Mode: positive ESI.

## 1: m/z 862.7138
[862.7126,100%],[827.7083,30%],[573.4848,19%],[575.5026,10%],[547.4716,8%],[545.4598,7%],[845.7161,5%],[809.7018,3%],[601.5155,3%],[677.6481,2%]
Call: Tentative composition C50H97NNaO8+. Another ion of the same compound would help confirm this. RT = 534 s

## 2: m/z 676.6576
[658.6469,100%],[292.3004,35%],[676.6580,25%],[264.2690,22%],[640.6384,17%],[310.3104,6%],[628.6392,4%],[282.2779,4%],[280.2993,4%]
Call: Tentatively the lipid Cer 44:2;O2 (C44H85NO3, [M+H]+). RT = 536 s.
Peaks:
  676.6580: C44H86NO3+ precursor
  658.6469: C44H84NO2+ (loss of H2O)
  640.6384: C44H82NO+ (loss of 2 H2O)
  310.3104: C20H40NO+
  292.3004: C20H38N+
  264.2690: C18H34N+

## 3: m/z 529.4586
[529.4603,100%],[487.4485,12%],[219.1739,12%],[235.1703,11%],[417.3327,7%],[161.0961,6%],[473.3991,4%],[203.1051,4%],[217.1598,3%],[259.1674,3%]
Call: Tentative composition C35H61O3+. RT = 540 s.
Chance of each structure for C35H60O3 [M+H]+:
  CCCCCCCCCCCCCCCCCCOC(=O)C=Cc1cc(C(C)(C)C)c(O)c(C(C)(C)C)c1 (0.12)
  other (0.88)
Peaks:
  529.4603: C35H61O3+ precursor
  487.4485: C33H59O2+ (loss of C2H2O)
  473.3991: C31H53O3+ (loss of C4H8)
  235.1703: C15H23O2+
  219.1739: C15H23O+
  217.1598: C15H21O+
  161.0961: C11H13O+

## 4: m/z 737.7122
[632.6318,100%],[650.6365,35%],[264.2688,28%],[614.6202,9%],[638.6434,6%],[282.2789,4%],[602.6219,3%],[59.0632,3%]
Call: Candidate ion formulas, none certain: C46H93N2O4+ 0.70. If right, neutral C46H92N2O4, [M+H]+. Under C46H93N2O4+: peaks explained: 638.6434 C41H84NO3+, 632.6318 C42H82NO2+, 264.2688 C18H34N+. RT = 541 s

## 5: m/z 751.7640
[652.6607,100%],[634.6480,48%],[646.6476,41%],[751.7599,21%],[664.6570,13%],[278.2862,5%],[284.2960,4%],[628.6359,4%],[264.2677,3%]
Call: Candidate ion formulas, none certain: C48H99N2O3+ 0.34. RT = 548 s

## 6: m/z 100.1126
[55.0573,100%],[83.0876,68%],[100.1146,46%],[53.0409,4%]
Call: Composition C6H14N+; not identified further. RT = 550 s

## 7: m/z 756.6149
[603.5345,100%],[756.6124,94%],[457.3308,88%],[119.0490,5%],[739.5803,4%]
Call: C47H82NO6+; most likely C47H78O6 as [M+NH4]+. No structure assigned. RT = 551 s.
Chance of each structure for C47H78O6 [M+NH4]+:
  CCCCCCCCC=CCCCCCCCC(=O)OCC(COC(=O)c1ccccc1C)OC(=O)CCCCCCCC=CCCCCCCCC (in silico) (0.07)
  CCCCCCCCC=CCCCCCCCC(=O)OCC(COC(=O)CCCCCCCC=CCCCCCCCC)OC(=O)Cc1ccccc1 (in silico) (0.03)
  CCCCCCCCC=CCCCCCCCC(=O)OCC(COC(=O)Cc1ccccc1)OC(=O)CCCCCCCC=CCCCCCCCC (in silico) (0.03)
  CCCCCCCCC=CCCCCCCCC(=O)OCC(COC(=O)c1ccc(C)cc1)OC(=O)CCCCCCCC=CCCCCCCCC (in silico) (0.03)
  other (0.84)
Peaks:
  756.6124: C47H82NO6+ precursor
  603.5345: C39H71O4+
  457.3308: C29H45O4+
  119.0490: C8H7O+

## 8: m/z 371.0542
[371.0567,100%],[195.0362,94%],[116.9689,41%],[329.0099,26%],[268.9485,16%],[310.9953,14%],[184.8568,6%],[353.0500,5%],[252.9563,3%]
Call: Likely metal adduct ion. RT = 553 s

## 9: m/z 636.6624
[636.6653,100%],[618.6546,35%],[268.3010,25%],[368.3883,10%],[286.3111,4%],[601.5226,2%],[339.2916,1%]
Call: [M+H]+ of C42H85NO2; a weak lead is N-[(2S,3R)-3-hydroxyoctadecan-2-yl]tetracosanamide, CCCCCCCCCCCCCCCCCCCCCCCC(=O)NC(C)C(O)CCCCCCCCCCCCCCC or something close to it. RT = 563 s.
Chance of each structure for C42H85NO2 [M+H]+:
  N-[(2S,3R)-3-hydroxyoctadecan-2-yl]tetracosanamide, CCCCCCCCCCCCCCCCCCCCCCCC(=O)NC(C)C(O)CCCCCCCCCCCCCCC (0.53)
  N-(1-hydroxyoctadecan-2-yl)tetracosanamide, CCCCCCCCCCCCCCCCCCCCCCCC(=O)NC(CO)CCCCCCCCCCCCCCCC (0.05)
  other (0.42)
Peaks:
  636.6653: C42H86NO2+ precursor
  618.6546: C42H84NO+ (loss of H2O)
  368.3883: C24H50NO+
  286.3111: C18H40NO+
  268.3010: C18H38N+

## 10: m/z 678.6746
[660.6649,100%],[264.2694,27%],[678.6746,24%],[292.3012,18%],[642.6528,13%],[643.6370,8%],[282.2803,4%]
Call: Tentatively the lipid Cer 44:1;O2 (C44H87NO3, [M+H]+). RT = 563 s.
Peaks:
  678.6746: C44H88NO3+ precursor
  660.6649: C44H86NO2+ (loss of H2O)
  643.6370: C44H83O2+ (loss of H2O + NH3)
  642.6528: C44H84NO+ (loss of 2 H2O)
  292.3012: C20H38N+
  282.2803: C18H36NO+
  264.2694: C18H34N+

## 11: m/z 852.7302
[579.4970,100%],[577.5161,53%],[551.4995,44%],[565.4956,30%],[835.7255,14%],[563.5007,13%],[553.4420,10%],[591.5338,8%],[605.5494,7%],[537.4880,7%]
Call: Tentative composition C51H98NO8+. RT = 572 s.
Peaks:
  835.7255: C51H97NO7+•
  605.5494: C39H73O4+
  591.5338: C38H71O4+
  579.4970: C36H67O5+
  577.5161: C37H69O4+
  563.5007: C36H67O4+
  537.4880: C34H65O4+

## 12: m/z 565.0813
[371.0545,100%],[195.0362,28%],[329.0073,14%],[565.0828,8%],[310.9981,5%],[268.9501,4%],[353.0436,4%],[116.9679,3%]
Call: Candidate ion formulas, none certain: C27H22N2O8PS+ 0.13. RT = 576 s

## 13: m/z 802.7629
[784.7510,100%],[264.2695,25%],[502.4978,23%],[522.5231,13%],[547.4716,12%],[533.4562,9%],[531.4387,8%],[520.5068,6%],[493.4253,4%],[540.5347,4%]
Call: C52H100NO4+; most likely C52H99NO4 as [M+H]+. No structure assigned. RT = 580 s.
Chance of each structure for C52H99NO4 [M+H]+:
  CCCCCCCCC=CCCCCCCCC(=O)OCC(NC(=O)CCCCCCCCCCCCCCC)C(O)C=CCCCCCCCCCCCCC (0.37)
  CCCCCCCCC=CCCCCCCCC(=O)NC(COC(=O)CCCCCCCCCCCCCCC)C(O)C=CCCCCCCCCCCCCC (0.06)
  other (0.57)
Peaks:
  784.7510: C52H98NO3+ (loss of H2O)
  547.4716: C35H63O4+
  540.5347: C34H70NO3+
  533.4562: C34H61O4+
  522.5231: C34H68NO2+
  520.5068: C34H66NO2+
  502.4978: C34H64NO+
  493.4253: C31H57O4+
  264.2695: C18H34N+

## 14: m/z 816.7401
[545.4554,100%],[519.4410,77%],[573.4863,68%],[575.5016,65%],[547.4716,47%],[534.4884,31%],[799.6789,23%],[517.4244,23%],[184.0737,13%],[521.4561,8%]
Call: Tentative composition C52H98NO5+. RT = 580 s.
Peaks:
  575.5016: C37H67O4+
  573.4863: C37H65O4+
  547.4716: C35H63O4+
  545.4554: C35H61O4+
  534.4884: C34H64NO3+
  521.4561: C33H61O4+
  519.4410: C33H59O4+
  517.4244: C33H57O4+
  184.0737: C9H12O4+•

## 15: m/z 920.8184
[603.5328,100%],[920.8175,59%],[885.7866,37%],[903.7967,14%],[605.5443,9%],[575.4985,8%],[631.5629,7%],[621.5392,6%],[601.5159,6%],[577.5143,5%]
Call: Neutral losses: NH3 to 903.7967, H2O + NH3 to 885.7866. RT = 580 s

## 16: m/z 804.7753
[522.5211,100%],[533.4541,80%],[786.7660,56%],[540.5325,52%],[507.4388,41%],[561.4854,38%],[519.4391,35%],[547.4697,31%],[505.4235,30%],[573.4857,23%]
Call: Tentative composition C52H102NO4+. RT = 587 s

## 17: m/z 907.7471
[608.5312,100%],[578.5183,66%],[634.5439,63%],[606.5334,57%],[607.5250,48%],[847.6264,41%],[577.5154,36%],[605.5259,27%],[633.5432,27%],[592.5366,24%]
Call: Tentative composition C57H99N2O6+. Another ion of the same compound would help confirm this. RT = 590 s.
Peaks:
  633.5432: C40H73O5+
  608.5312: C40H68N2O2+•
  606.5334: C37H70N2O4+•
  605.5259: C37H69N2O4+
  592.5366: C40H68N2O+•
  577.5154: C32H69N2O6+

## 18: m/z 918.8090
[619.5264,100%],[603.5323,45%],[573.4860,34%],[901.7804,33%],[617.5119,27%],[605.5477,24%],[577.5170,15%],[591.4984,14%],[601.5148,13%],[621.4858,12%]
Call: Tentative composition C57H108NO7+. RT = 593 s.
Peaks:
  619.5264: C39H71O5+
  617.5119: C39H69O5+
  605.5477: C39H73O4+
  603.5323: C39H71O4+
  591.4984: C37H67O5+
  577.5170: C37H69O4+
  573.4860: C37H65O4+

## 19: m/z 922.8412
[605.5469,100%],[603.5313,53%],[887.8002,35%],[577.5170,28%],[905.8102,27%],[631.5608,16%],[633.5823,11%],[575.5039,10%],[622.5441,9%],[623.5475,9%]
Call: Composition C57H112NO7+; not identified further. RT = 593 s

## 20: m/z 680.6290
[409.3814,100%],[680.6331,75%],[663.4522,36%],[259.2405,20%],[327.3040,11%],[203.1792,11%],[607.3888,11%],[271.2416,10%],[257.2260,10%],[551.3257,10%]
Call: C46H82NO2+; most likely C46H78O2 as [M+NH4]+. No structure assigned. RT = 594 s.
Chance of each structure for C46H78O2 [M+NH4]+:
  lanosteryl palmitoleate, CCCCCCC=CCCCCCCCC(=O)OC1CCC2(C)C3=C(CCC2C1(C)C)C1(C)CCC(C(C)CCC=C(C)C)C1(C)CC3 (0.12)
  C=C(C)C1CCC2(C)CCC3(C)C(CCC4C5(C)CCC(OC(=O)CCCCCCCC=CCCCCCC)C(C)(C)C5CCC43C)C12 (in silico) (0.08)
  other (0.80)
Peaks:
  680.6331: C46H82NO2+ precursor
  409.3814: C30H49+
  327.3040: C24H39+
  271.2416: C20H31+
  257.2260: C19H29+
  203.1792: C15H23+

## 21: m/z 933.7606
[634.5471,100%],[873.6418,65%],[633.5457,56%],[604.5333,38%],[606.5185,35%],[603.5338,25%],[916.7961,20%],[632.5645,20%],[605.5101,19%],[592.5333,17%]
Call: Tentative composition C59H101N2O6+. Another ion of the same compound would help confirm this. RT = 596 s.
Peaks:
  634.5471: C42H70N2O2+•
  633.5457: C40H73O5+

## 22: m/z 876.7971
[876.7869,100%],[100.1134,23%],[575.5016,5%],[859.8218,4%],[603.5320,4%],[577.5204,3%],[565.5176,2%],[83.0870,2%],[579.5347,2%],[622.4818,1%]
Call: Tentative composition C55H106NO6+. RT = 608 s

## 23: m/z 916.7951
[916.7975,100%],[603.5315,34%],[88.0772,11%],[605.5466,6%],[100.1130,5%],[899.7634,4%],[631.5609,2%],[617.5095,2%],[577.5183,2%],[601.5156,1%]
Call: Tentative composition C57H106NO7+. RT = 613 s.
Peaks:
  916.7975: C57H106NO7+ precursor
  603.5315: C39H71O4+
  577.5183: C37H69O4+

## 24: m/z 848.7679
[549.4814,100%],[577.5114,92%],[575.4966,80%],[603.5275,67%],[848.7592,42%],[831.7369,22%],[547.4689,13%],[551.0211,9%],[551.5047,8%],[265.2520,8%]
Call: Tentative composition C53H102NO6+. This spectrum alone may not be enough to confirm it. RT = 623 s

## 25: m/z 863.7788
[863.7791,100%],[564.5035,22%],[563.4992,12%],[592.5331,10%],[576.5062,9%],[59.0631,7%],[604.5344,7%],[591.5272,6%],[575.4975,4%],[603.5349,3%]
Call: Tentative composition C53H103N2O6+. Another ion of the same compound would help confirm this. RT = 623 s

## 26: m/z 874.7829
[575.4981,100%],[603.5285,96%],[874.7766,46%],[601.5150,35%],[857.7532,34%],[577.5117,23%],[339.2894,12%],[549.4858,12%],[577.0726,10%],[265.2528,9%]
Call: Tentative composition C55H104NO6+. Another ion of the same compound would help confirm this. RT = 625 s

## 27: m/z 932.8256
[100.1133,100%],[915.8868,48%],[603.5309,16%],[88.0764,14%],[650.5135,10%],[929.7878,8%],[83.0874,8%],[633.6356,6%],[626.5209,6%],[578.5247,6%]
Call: Tentative composition C58H110NO7+. Another ion of the same compound would help confirm this. RT = 633 s

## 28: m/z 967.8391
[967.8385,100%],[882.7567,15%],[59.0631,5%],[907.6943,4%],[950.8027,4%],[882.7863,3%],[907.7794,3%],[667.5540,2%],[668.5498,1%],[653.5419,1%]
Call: Tentative composition C61H111N2O6+. Another ion of the same compound would help confirm this. RT = 636 s.
Peaks:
  967.8385: C61H111N2O6+ precursor
  907.7794: C59H103O6+ (loss of C2H8N2)
  882.7863: C57H104NO5+ (loss of C4H7NO)
  882.7567: C56H100NO6+ (loss of C5H11N)
  667.5540: C43H73NO4+•

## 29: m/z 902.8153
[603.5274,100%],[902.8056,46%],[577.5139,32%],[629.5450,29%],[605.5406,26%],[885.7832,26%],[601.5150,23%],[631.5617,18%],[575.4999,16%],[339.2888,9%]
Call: Composition C57H108NO6+; not identified further. A better scan would help confirm this. RT = 643 s

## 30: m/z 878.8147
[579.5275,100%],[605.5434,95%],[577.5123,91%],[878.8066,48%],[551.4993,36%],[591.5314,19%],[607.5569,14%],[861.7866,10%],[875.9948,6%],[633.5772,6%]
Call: Composition C55H108NO6+; not identified further. A better scan would help confirm this. RT = 647 s

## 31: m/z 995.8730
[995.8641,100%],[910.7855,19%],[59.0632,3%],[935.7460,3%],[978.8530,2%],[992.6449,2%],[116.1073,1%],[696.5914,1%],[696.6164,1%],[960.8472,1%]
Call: Neutral losses: NH3 to 978.8530. By mass alone: 116.1073 C6H14NO+. RT = 649 s

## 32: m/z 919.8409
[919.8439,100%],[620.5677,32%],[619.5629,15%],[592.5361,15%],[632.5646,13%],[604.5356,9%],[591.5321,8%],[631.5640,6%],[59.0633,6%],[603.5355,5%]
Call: Tentative composition C57H111N2O6+. Another ion of the same compound would help confirm this. RT = 651 s.
Peaks:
  919.8439: C57H111N2O6+ precursor
  632.5646: C40H74NO4+
  603.5355: C39H71O4+

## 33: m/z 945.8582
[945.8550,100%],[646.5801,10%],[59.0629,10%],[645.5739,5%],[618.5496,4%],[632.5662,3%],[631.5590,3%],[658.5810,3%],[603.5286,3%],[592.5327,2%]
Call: Composition C60H114NO6+; not identified further. The selected precursor is its M+1 isotope peak. RT = 654 s

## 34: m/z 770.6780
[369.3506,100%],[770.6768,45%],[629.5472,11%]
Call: Tentatively the lipid CE 26:6 (C53H84O2, [M+NH4]+). RT = 661 s.
Peaks:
  770.6768: C53H88NO2+ precursor
  369.3506: C27H45+

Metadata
Source: Homo sapiens
Strain: HepG2
Material: cultured liver cells
Method: positive mode QTOF
Project: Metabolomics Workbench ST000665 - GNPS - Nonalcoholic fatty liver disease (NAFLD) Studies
